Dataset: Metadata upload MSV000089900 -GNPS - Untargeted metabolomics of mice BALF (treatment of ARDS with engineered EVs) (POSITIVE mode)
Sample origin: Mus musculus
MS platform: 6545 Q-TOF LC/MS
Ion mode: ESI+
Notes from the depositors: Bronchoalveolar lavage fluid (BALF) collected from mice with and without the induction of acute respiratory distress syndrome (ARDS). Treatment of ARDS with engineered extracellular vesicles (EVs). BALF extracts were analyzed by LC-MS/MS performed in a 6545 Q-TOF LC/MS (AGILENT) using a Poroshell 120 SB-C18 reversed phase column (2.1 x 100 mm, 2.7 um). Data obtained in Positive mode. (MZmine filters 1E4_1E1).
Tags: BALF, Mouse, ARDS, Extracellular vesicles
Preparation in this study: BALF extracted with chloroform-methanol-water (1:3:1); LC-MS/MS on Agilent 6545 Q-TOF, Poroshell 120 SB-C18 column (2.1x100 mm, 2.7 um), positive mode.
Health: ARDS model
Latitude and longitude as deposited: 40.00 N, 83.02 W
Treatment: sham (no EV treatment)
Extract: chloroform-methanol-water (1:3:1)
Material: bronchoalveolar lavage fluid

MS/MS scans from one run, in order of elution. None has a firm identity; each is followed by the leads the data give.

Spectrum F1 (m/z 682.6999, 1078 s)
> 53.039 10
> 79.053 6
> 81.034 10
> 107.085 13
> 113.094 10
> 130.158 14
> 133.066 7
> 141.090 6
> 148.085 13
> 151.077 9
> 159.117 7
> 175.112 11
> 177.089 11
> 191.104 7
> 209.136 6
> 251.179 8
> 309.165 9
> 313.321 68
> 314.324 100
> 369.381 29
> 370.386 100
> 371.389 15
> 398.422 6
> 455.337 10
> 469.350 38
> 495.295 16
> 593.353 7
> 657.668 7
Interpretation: Formula: undetermined. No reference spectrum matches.

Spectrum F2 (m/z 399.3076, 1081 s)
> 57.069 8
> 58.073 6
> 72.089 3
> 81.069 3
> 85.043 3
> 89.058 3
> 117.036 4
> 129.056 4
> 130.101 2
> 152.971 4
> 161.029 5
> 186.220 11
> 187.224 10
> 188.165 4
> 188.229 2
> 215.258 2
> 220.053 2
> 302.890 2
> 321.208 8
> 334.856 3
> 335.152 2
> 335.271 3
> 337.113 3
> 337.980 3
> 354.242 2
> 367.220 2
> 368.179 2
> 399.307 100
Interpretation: Formula: undetermined. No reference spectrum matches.

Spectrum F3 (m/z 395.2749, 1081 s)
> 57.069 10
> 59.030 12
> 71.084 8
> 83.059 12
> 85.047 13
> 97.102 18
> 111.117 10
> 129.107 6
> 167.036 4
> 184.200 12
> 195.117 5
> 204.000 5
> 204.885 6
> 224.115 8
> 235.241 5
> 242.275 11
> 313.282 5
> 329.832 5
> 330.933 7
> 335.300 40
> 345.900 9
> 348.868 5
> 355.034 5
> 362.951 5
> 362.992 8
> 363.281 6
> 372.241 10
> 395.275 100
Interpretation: Formula: undetermined. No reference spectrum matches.

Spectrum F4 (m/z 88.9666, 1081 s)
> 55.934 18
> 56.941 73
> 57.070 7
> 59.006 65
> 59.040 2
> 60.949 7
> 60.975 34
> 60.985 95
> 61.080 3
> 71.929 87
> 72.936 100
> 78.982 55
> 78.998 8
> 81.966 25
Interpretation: Likely inorganic or metal-containing ion. Estimated probability 0.80.

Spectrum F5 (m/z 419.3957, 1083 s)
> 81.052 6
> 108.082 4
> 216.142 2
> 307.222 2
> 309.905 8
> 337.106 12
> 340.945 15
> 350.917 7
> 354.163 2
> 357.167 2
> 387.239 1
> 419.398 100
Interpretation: Best ion formula, uncertain: C25H52N2NaO+. Another ion of the same compound would help confirm this.

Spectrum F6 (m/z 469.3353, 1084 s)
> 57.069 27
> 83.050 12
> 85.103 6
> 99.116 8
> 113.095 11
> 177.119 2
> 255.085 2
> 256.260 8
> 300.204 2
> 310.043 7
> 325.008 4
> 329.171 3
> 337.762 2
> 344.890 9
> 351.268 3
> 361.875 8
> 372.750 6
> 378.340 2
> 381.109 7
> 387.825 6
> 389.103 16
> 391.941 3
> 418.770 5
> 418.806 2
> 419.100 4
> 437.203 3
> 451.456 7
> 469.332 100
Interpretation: Formula: undetermined. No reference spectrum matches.

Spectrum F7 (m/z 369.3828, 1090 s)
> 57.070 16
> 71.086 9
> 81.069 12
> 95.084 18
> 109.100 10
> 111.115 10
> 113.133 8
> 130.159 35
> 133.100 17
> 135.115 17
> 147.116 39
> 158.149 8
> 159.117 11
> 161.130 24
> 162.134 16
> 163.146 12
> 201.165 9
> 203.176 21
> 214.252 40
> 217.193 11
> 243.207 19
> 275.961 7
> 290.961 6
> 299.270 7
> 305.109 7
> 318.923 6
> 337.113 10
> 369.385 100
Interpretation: Formula candidates: C23H49N2O+, score 0.28. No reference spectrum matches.

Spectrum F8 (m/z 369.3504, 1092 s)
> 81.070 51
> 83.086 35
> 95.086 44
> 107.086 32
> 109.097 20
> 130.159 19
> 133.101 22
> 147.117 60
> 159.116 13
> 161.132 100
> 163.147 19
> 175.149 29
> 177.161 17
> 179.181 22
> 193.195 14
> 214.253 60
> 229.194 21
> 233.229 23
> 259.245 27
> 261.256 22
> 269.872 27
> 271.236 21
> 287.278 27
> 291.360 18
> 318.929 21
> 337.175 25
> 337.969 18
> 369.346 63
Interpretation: [M+H-H2O]+ of C27H46O; a weak lead is Cholesterol, CC(C)CCCC(C)C1CCC2C3CC=C4CC(O)CCC4(C)C3CCC12C or something close to it.
